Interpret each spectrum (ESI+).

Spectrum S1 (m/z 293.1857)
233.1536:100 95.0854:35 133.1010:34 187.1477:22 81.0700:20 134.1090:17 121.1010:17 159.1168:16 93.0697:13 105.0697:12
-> Ion formula probably C16H25N2O3+. Estimated probability 0.78. It comes off at 4.3 min.
Peaks: m/z 81.0700 C6H9+ | m/z 93.0697 C7H9+ | m/z 95.0854 C7H11+ | m/z 105.0697 C8H9+ | m/z 121.1010 C9H13+ | m/z 133.1010 C10H13+ | m/z 134.1090 C10H14+• | m/z 159.1168 C12H15+ | m/z 187.1477 C14H19+ | m/z 233.1536 C15H21O2+ (loss of CH4N2O)

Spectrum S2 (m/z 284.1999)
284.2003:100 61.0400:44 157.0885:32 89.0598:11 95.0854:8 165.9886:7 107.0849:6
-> Fragments with one fitting formula: 107.0849 C8H11+, 95.0854 C7H11+. It comes off at 5.1 min.

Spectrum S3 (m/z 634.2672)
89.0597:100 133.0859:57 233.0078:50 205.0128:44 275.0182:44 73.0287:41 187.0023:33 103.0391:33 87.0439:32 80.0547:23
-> Tentative formulas, best first: C32H44NO10S+, score 0.55. If C32H44NO10S+: fragments: 275.0182 C13H7O7+, 133.0859 C6H13O3+, 103.0391 C4H7O3+, 89.0597 C4H9O2+, 87.0439 C4H7O2+, 73.0287 C3H5O2+. It comes off at 4.8 min.

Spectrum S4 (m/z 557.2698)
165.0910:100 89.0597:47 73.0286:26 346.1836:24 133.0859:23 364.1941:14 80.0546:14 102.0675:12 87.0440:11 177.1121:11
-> Fragments with one fitting formula: 133.0859 C6H13O3+, 89.0597 C4H9O2+, 87.0440 C4H7O2+, 73.0286 C3H5O2+. Possible markers: 133.0859 (polyethylene glycol unit), 89.0597 (polyethylene glycol unit). It comes off at 4.4 min.

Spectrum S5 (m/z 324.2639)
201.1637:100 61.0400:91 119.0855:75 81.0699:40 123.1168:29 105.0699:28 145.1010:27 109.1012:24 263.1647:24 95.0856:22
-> Fragments with one fitting formula: 123.1168 C9H15+, 119.0855 C9H11+, 109.1012 C8H13+, 105.0699 C8H9+, 95.0856 C7H11+, 81.0699 C6H9+. Tentative formulas, best first: C18H34N3O2+, score 0.41. It comes off at 4.4 min.

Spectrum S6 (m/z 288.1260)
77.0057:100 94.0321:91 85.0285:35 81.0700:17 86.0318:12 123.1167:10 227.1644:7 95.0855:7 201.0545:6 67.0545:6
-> Ion formula probably C13H22NO4S+. Estimated probability 0.57. It comes off at 3.9 min.
Peaks: m/z 67.0545 C5H7+ | m/z 77.0057 C2H5OS+ | m/z 81.0700 C6H9+ | m/z 85.0285 C4H5O2+ | m/z 94.0321 C2H8NOS+ | m/z 95.0855 C7H11+ | m/z 123.1167 C9H15+

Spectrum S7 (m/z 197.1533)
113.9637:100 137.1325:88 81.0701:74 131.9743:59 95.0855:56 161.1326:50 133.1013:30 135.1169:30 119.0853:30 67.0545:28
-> Precursor loses 2 H2O to 161.1326, C2H4O2 to 137.1325. Fragments with one fitting formula: 137.1325 C10H17+, 135.1169 C10H15+, 95.0855 C7H11+, 81.0701 C6H9+, 67.0545 C5H7+. It comes off at 4.0 min.

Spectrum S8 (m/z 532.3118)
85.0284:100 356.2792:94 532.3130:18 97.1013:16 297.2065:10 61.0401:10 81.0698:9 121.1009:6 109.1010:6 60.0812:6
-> Ion formula probably C26H46NO10+. Estimated probability 0.74. It comes off at 4.8 min.
Peaks: m/z 60.0812 C3H10N+ | m/z 81.0698 C6H9+ | m/z 85.0284 C4H5O2+ | m/z 97.1013 C7H13+ | m/z 109.1010 C8H13+ | m/z 121.1009 C9H13+ | m/z 297.2065 C17H29O4+ | m/z 356.2792 C20H38NO4+ | m/z 532.3130 C26H46NO10+ (precursor)

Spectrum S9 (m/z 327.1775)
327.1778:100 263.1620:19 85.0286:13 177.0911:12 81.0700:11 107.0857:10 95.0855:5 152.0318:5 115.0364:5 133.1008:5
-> Ion formula probably C15H28NaO6+. Estimated probability 0.68. It comes off at 3.9 min.
Peaks: m/z 81.0700 C6H9+ | m/z 85.0286 C4H5O2+ | m/z 95.0855 C7H11+ | m/z 107.0857 C8H11+ | m/z 115.0364 C3H8NaO3+ | m/z 133.1008 C10H13+ | m/z 177.0911 C11H13O2+ | m/z 263.1620 C14H24NaO3+ (loss of CH2O2 + H2O) | m/z 327.1778 C15H28NaO6+ (precursor)

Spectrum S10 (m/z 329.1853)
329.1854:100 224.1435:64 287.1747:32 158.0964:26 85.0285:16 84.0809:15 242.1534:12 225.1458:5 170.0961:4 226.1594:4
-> C19H25N2O3+; most likely C19H24N2O3 as [M+H]+. No structure assigned. Class: Carboxylic acids and derivatives. Estimated probability 0.71. It comes off at 4.9 min.
Peaks: m/z 84.0809 C5H10N+ | m/z 85.0285 C4H5O2+ | m/z 158.0964 C11H12N+ | m/z 170.0961 C12H12N+ | m/z 224.1435 C16H18N+ | m/z 226.1594 C16H20N+ | m/z 242.1534 C16H20NO+ (loss of C3H5NO2) | m/z 287.1747 C17H23N2O2+ (loss of C2H2O) | m/z 329.1854 C19H25N2O3+ (precursor)

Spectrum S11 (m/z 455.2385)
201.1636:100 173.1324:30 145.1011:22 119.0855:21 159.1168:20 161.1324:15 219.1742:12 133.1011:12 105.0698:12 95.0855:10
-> Fragments with one fitting formula: 173.1324 C13H17+, 161.1324 C12H17+, 159.1168 C12H15+, 145.1011 C11H13+, 133.1011 C10H13+, 119.0855 C9H11+, 105.0698 C8H9+, 95.0855 C7H11+. Tentative formulas, best first: C22H35N2O8+, score 0.42. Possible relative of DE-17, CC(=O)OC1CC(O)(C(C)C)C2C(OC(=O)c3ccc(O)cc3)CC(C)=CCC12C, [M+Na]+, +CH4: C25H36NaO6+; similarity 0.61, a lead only. It comes off at 3.8 min.

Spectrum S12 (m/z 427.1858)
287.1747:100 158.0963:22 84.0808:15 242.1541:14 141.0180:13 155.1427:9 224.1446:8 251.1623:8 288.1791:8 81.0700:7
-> Fragments with one fitting formula: 158.0963 C11H12N+, 84.0808 C5H10N+, 81.0700 C6H9+. It comes off at 4.0 min.

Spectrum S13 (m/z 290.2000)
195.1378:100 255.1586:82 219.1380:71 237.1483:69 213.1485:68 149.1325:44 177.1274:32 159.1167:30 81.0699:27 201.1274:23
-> Fragments with one fitting formula: 81.0699 C6H9+. It comes off at 4.2 min.

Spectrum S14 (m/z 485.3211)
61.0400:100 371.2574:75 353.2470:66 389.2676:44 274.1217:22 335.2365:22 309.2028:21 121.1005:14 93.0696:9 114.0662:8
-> Fragments with one fitting formula: 121.1005 C9H13+, 93.0696 C7H9+. Tentative formulas, best first: C25H45N2O7+, score 0.37. It comes off at 4.3 min.

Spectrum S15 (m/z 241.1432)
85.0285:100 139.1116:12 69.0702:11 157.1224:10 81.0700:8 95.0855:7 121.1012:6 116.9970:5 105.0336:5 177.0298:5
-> Ion formula probably C13H21O4+. Estimated probability 0.81. It comes off at 3.9 min.
Peaks: m/z 69.0702 C5H9+ | m/z 81.0700 C6H9+ | m/z 85.0285 C4H5O2+ | m/z 95.0855 C7H11+ | m/z 105.0336 C7H5O+ | m/z 121.1012 C9H13+ | m/z 139.1116 C9H15O+ | m/z 157.1224 C9H17O2+ (loss of C4H4O2)

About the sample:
Species: Homo sapiens
Acquired on: Q Exactive
Preparation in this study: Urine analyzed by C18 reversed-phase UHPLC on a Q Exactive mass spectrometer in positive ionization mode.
Method: C18 RP-UHPLC positive mode, Q Exactive
Clinical group: type 1 diabetes
Material: urine
Study: SEED Grants - - Urine
Tags: GNPS, Urine, SEED Grants, Metabolomics
